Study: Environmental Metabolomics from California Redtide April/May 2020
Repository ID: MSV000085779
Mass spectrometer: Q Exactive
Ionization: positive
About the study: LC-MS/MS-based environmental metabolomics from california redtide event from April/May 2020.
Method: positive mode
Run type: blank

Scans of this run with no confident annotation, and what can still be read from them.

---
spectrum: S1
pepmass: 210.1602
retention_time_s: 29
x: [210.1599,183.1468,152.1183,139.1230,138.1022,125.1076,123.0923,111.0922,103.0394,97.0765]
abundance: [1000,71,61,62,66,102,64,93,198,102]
annotation: ["precursor",null,"C8H14N3+","C8H15N2+","C7H12N3+","C7H13N2+",null,"C6H11N2+",null,"C5H9N2+"]
Annotation: Composition C11H20N3O+; not identified further. This ion alone may not settle the call.

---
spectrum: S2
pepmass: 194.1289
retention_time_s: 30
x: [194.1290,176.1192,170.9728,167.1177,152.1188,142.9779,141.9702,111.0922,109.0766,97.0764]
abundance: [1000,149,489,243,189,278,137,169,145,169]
annotation: ["precursor","C10H14N3+",null,"C9H15N2O+","C8H14N3+",null,null,"C6H11N2+","C6H9N2+","C5H9N2+"]
Annotation: Best ion formula, uncertain: C10H16N3O+. The call may need more than this one scan.

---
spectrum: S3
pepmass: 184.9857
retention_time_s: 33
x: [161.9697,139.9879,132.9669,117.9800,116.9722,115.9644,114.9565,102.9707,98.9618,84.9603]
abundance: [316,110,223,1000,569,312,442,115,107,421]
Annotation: Reads as inorganic or metal-containing ion.
